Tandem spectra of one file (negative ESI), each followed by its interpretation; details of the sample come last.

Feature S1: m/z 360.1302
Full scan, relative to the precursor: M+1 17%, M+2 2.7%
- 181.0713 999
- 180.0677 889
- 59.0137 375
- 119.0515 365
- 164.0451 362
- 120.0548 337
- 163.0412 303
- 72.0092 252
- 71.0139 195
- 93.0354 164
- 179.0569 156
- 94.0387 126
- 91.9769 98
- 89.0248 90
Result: Precursor loses C6H12O6 to 180.0677. Retention time: 602 s. CE 53.

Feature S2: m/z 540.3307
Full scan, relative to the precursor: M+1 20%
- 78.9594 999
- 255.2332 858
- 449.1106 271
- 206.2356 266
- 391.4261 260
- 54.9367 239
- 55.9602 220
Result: A weak lead: LPC 16:0, C24H50NO7P, [M+HCOO]-. Retention time: 569 s. CE 53.
Assigned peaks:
  255.2332 C16H31O2-
  78.9594 O3P-

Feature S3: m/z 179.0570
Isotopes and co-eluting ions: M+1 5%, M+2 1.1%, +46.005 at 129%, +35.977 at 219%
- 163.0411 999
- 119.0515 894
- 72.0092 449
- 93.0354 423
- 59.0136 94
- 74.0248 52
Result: The ion is C7H7N4O2-. This scan alone may not settle the call. Much of the strong signal is not assigned to this ion. Retention time: 599 s. CE 53.

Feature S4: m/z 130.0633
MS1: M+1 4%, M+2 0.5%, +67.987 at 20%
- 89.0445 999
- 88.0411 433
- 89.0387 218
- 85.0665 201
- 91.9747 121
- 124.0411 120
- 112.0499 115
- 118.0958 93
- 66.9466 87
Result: Unassigned. Retention time: 684 s. CE 53.

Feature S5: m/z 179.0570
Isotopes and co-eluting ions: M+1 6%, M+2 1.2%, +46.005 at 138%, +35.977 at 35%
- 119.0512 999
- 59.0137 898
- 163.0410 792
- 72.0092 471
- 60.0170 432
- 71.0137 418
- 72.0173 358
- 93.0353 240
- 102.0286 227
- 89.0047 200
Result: Tentative composition C7H7N4O2-. This scan alone may not settle the call. Much of the strong signal is not assigned to this ion. Retention time: 611 s. CE 53.

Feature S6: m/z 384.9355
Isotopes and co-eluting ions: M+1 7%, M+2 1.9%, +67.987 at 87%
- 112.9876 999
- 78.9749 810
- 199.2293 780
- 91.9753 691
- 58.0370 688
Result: Likely inorganic or metal-containing ion. Retention time: 700 s. CE 53.

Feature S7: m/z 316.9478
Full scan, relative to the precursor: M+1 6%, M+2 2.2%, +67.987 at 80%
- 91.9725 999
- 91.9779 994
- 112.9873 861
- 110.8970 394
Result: Likely inorganic or metal-containing ion. Retention time: 697 s. CE 53.

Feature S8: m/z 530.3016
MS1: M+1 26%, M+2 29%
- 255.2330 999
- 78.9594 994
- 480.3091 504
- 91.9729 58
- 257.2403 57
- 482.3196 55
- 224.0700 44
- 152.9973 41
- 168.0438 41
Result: Probably LPC 16:0, C24H50NO7P, as [M+Cl]-. Retention time: 553 s. CE 53.
Assigned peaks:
  255.2330 C16H31O2-
  152.9973 C4H6ClO4-

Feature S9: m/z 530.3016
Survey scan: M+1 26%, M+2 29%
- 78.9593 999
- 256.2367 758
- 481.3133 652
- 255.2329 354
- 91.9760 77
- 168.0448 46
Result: A weak lead: LPC 16:0, C24H50NO7P, [M+Cl]-. Retention time: 553 s. CE 53.

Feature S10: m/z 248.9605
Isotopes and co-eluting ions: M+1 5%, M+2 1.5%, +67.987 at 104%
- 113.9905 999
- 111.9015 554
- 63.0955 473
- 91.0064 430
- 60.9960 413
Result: Likely inorganic or metal-containing ion. This scan alone may not settle the call. Retention time: 694 s. CE 53.

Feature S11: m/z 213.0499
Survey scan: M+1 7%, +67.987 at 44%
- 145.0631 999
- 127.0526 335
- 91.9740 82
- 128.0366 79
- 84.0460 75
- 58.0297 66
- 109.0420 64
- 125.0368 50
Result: Unknown. Retention time: 713 s. CE 53.

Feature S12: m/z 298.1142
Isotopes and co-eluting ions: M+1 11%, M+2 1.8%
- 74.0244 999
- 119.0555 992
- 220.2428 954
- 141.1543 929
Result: The ion is C10H20NO9-. This scan alone may not settle the call. Retention time: 680 s. CE 53.

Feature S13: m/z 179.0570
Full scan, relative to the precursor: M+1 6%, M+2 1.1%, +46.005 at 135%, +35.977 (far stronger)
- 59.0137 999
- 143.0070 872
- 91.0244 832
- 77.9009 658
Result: Tentative composition C7H7N4O2-. This scan alone may not settle the call. Much of the strong signal is not assigned to this ion. Retention time: 572 s. CE 53.

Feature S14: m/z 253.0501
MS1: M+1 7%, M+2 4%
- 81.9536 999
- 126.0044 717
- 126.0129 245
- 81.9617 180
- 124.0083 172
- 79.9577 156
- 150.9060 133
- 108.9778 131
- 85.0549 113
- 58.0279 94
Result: Tentative composition C7H13N2O6S-. This scan alone may not settle the call. Much of the strong signal is not assigned to this ion. Retention time: 802 s. CE 53.

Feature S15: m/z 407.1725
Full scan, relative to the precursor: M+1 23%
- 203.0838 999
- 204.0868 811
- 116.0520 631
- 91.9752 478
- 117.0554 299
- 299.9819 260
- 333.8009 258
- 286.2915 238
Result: Tentative composition C22H23N4O4-. Retention time: 539 s. CE 53.
Assigned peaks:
  203.0838 C11H11N2O2-

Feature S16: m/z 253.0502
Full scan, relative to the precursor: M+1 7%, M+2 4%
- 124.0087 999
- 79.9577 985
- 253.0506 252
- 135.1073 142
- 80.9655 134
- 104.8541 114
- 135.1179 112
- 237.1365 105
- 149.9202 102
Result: Likely calcium adduct ion: CaC9H13N2O4-. Retention time: 796 s. CE 53.

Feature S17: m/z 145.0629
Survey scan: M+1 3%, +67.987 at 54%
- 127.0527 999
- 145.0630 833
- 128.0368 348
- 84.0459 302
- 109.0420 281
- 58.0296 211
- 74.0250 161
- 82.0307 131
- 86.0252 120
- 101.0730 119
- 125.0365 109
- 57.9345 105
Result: Likely formula C5H10N2O3 ([M-H]-, ion C5H9N2O3-). Retention time: 713 s. CE 53.

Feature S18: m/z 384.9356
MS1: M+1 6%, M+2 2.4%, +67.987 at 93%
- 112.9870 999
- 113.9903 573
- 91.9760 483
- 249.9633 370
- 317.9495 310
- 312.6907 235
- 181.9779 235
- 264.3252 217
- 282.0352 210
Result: Likely inorganic or metal-containing ion. Retention time: 693 s. CE 53.

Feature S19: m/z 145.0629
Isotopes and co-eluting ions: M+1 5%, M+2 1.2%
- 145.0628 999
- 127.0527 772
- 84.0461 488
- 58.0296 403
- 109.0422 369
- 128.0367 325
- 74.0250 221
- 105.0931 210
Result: Likely formula C5H10N2O3 ([M-H]-, ion C5H9N2O3-). Retention time: 739 s. CE 53.
Ranked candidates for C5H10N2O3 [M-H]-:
  Glutamine, NC(=O)CCC(N)C(=O)O 15%
  Ala-gly, CC(N)C(=O)NCC(=O)O 5%
  something else 80%
Assigned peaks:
  145.0628 C5H9N2O3- precursor
  128.0367 C5H6NO3- (NH3 lost)
  127.0527 C5H7N2O2- (H2O lost)
  84.0461 C4H6NO- (CH3NO2 lost)
  74.0250 C2H4NO2- (C3H5NO lost)
  58.0296 C2H4NO- (C3H5NO2 lost)

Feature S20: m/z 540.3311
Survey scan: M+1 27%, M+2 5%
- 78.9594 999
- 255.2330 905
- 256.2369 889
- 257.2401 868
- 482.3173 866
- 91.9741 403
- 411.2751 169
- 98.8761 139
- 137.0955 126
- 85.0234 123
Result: The ion is C25H51NO9P-. This scan alone may not settle the call. Retention time: 549 s. CE 53.

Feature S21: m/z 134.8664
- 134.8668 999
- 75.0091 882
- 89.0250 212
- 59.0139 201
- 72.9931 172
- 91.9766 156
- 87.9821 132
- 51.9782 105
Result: Unassigned. The spectrum may be mixed. Retention time: 745 s. CE 53.

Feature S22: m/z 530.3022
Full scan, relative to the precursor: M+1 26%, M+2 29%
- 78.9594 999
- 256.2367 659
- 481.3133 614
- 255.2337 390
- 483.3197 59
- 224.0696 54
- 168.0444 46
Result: A weak lead: LPC 16:0, C24H50NO7P, [M+Cl]-. Retention time: 556 s. CE 53.
Assigned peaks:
  255.2337 C16H31O2-

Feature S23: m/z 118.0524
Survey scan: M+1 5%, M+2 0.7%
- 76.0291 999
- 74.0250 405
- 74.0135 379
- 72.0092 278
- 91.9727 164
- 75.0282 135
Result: Unknown. Retention time: 680 s. CE 53.

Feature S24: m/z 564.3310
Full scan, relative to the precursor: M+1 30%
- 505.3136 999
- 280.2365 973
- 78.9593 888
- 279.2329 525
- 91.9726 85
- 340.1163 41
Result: Tentative composition C27H51NO9P-. Retention time: 546 s. CE 53.

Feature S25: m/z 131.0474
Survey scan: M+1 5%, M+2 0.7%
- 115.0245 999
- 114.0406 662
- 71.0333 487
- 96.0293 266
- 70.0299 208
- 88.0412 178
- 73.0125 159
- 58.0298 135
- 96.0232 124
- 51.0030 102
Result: Precursor loses HNCO to 88.0412. Retention time: 732 s. CE 53.

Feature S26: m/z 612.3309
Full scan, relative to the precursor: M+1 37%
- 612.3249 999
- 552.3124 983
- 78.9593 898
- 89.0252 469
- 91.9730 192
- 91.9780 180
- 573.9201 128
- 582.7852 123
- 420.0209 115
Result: Precursor loses C2H4O2 to 552.3124. Retention time: 543 s. CE 53.

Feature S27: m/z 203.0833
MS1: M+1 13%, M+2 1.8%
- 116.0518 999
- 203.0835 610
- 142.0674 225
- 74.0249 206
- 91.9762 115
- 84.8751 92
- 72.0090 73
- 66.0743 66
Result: Likely formula C11H12N2O2 ([M-H]-, ion C11H11N2O2-). Class: Indoles and derivatives. Retention time: 533 s. CE 53.
Ranked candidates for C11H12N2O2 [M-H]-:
  Tryptophan, NC(Cc1c[nH]c2ccccc12)C(=O)O 34%
  something else 66%
Assigned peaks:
  203.0835 C11H11N2O2- precursor
  142.0674 C10H8N- (CH3NO2 lost)
  116.0518 C8H6N- (C3H5NO2 lost)
  74.0249 C2H4NO2- (C9H7N lost)
  72.0090 C2H2NO2- (C9H9N lost)

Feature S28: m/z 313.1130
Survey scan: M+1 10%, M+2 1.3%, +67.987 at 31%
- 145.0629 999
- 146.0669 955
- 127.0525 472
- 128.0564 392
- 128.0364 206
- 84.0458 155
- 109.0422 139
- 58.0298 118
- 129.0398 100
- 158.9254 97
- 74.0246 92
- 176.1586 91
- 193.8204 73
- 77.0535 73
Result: Tentative composition C10H18N4NaO6-. Another ion of the same compound would help confirm this. Retention time: 722 s. CE 53.
Assigned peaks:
  145.0629 C5H9N2O3- (C5H9N2NaO3 lost)
  128.0364 C5H6NO3- (C5H12N3NaO3 lost)
  84.0458 C4H6NO-
  74.0246 C2H4NO2-
  58.0298 C2H4NO-

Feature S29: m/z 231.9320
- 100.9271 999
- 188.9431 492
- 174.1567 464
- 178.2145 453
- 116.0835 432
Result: Likely inorganic or metal-containing ion. This scan alone may not settle the call. Retention time: 631 s. CE 53.

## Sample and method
Species: Rattus norvegicus
MS platform: Thermo Q Exactive Orbitrap
Sample metadata: time: 3 weeks treatment; health: control (group housed); material: serum; dose: 15 mg/kg/day; treatment: fluoxetine; chromatography: HILIC; SeQuant ZIC-HILIC (150 x 2.1mm,5um)
Project: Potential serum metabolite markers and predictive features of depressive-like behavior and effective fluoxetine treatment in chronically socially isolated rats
